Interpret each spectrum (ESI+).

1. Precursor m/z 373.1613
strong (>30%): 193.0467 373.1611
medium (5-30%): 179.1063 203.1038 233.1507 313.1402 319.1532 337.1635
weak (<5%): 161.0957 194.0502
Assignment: C19H26NaO6+; most likely C19H26O6 as [M+Na]+. No structure assigned. (p = 0.88). RT 4.4 min.
Peak assignments: 373.1611 = precursor | 337.1635 = C18H25O6+ (loss of CHNa) | 319.1532 = C18H23O5+ (loss of CH3NaO) | 313.1402 = C17H22NaO4+ (loss of C2H4O2) | 233.1507 = C13H22NaO2+ | 203.1038 = C11H16NaO2+ | 193.0467 = C8H10NaO4+ | 179.1063 = C11H15O2+ | 161.0957 = C11H13O+

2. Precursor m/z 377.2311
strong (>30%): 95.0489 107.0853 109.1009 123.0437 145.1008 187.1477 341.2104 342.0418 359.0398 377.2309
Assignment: C22H33O5+; most likely C22H32O5 as [M+H]+. No structure assigned. Class: Prenol lipids. (p = 0.80). RT 4.5 min.
Peak assignments: 377.2309 = precursor | 341.2104 = C22H29O3+ (loss of 2 H2O) | 187.1477 = C14H19+ | 145.1008 = C11H13+ | 123.0437 = C7H7O2+ | 109.1009 = C8H13+ | 107.0853 = C8H11+ | 95.0489 = C6H7O+

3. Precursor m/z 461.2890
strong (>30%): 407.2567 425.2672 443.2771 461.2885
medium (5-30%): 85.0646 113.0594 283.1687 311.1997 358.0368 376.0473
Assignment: C27H41O6+; most likely C27H40O6 as [M+H]+. No structure assigned. (p = 0.75). RT 4.8 min.
Peak assignments: 461.2885 = precursor | 443.2771 = C27H39O5+ (loss of H2O) | 425.2672 = C27H37O4+ (loss of 2 H2O) | 407.2567 = C27H35O3+ (loss of 3 H2O) | 311.1997 = C21H27O2+ | 283.1687 = C19H23O2+ | 113.0594 = C6H9O2+ | 85.0646 = C5H9O+

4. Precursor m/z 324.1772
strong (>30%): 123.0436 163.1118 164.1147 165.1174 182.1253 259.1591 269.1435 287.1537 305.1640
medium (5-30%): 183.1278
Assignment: Tentative composition C15H27NNaO5+. This scan alone may not settle the call. Some main peaks are unassigned, so the spectrum may be mixed. RT 4.5 min.

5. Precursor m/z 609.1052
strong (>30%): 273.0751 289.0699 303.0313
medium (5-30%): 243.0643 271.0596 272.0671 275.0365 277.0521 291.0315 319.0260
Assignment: Tentative composition C30H25O12S+. (p = 0.90). RT 4.9 min.
Peak assignments: 319.0260 = C15H11O6S+ | 303.0313 = C15H11O5S+ | 291.0315 = C14H11O5S+ | 289.0699 = C15H13O6+ | 277.0521 = C14H13O4S+ | 275.0365 = C14H11O4S+ | 273.0751 = C15H13O5+ | 272.0671 = C15H12O5+• | 271.0596 = C15H11O5+ | 243.0643 = C14H11O4+

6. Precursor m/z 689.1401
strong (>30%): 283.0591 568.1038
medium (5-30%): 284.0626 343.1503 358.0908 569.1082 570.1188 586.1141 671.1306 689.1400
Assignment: Tentative composition C34H29N2O12S+. (p = 0.56). RT 4.6 min.
Peak assignments: 689.1400 = precursor | 671.1306 = C34H27N2O11S+ (loss of H2O) | 586.1141 = C31H24NO9S+ | 570.1188 = C31H24NO8S+ | 568.1038 = C31H22NO8S+ | 358.0908 = C18H16NO7+

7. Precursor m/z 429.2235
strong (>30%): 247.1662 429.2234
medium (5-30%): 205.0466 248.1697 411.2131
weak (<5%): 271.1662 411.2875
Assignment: C23H34NaO6+; most likely C23H34O6 as [M+Na]+. No structure assigned. (p = 0.71). RT 5.0 min.
Peak assignments: 429.2234 = precursor | 411.2131 = C23H32NaO5+ (loss of H2O) | 271.1662 = C16H24NaO2+ | 247.1662 = C14H24NaO2+ | 205.0466 = C9H10NaO4+

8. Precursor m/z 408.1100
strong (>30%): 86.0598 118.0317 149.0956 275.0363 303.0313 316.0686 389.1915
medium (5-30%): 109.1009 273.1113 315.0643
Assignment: Fragments with one fitting formula: 149.0956 C10H13O+, 109.1009 C8H13+, 86.0598 C4H8NO+. Tentative formulas, best first: C19H22NO7S+ (score 0.41, explains 76%). RT 4.4 min.

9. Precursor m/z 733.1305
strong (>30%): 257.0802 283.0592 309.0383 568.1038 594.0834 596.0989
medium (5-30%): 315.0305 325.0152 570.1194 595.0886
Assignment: No confident match or formula. RT 4.5 min.

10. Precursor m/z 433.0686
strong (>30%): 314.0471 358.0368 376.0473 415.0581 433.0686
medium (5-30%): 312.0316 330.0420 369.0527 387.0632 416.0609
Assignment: Probably not a sample metabolite as such: iron adduct ion, FeC18H21N2O7+. (p = 0.57). RT 4.5 min.

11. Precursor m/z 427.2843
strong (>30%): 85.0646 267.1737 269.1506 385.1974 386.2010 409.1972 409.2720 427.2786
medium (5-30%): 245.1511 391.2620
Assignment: Fragments with one fitting formula: 85.0646 C5H9O+. RT 4.7 min.

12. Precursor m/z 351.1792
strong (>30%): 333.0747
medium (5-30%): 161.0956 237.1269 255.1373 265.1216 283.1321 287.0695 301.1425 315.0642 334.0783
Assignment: C19H27O6+; most likely C19H26O6 as [M+H]+. No structure assigned. (p = 0.82). RT 4.3 min.
Candidates for C19H26O6 [M+H]+, with the chance of each: COC(=O)C(C)=CCCC(C)=CCC1(CC(=O)O)CC(=O)CCC1=O: 0.07 | C=C(CCC(=O)O)C1CCC2(C)OC3=C(CC12)C(=O)C(OC)CC3O (in silico): 0.03 | none of these: 0.90
Peak assignments: 301.1425 = C18H21O4+ (loss of CH6O2) | 283.1321 = C18H19O3+ (loss of CH8O3) | 265.1216 = C18H17O2+ (loss of CH10O4) | 255.1373 = C17H19O2+ (loss of C2H8O4) | 237.1269 = C17H17O+ | 161.0956 = C11H13O+

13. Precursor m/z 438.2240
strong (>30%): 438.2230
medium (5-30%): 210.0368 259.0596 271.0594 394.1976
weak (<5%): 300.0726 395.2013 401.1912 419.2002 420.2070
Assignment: C24H33NNaO5+; most likely C24H33NO5 as [M+Na]+. No structure assigned. This scan alone may not settle the call. (p = 0.87). RT 4.9 min.
Peak assignments: 438.2230 = precursor | 394.1976 = C22H29NNaO4+ (loss of C2H4O) | 271.0594 = C15H11O5+ | 259.0596 = C14H11O5+ | 210.0368 = C7H9NNaO5+

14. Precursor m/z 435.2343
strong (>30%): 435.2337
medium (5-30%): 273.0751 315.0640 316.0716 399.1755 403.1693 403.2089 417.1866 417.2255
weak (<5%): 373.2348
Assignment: C22H36NaO7+; most likely C22H36O7 as [M+Na]+. No structure assigned. RT 4.3 min.

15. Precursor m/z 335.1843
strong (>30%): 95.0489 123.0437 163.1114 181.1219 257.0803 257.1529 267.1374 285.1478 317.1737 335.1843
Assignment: C19H27O5+; most likely C19H26O5 as [M+H]+. No structure assigned. (p = 0.95). RT 4.7 min.
Candidates for C19H26O5 [M+H]+, with the chance of each: Methyl nortricycloalternarate, COC(=O)CCC(C)C1=CCC2(C)OC3=C(CC12)C(=O)CCC3O: 0.06 | COC1CCC(=O)C2=C1OC1(C)CC=C(C(C)CCC(=O)O)C1C2 (in silico): 0.04 | none of these: 0.90
Peak assignments: 335.1843 = precursor | 317.1737 = C19H25O4+ (loss of H2O) | 285.1478 = C18H21O3+ (loss of CH6O2) | 267.1374 = C18H19O2+ (loss of CH8O3) | 257.1529 = C17H21O2+ (loss of C2H6O3) | 181.1219 = C11H17O2+ | 163.1114 = C11H15O+ | 123.0437 = C7H7O2+ | 95.0489 = C6H7O+

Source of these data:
Organism: Alternaria
Mass spectrometer: Q Exactive
Extract: ethyl acetate
Material: fungal culture extract
Method: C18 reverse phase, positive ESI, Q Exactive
Time: 3 weeks
Study: Chemical and Genetic Fungal Diversity
Tags: LCMS, ALTERNARIA
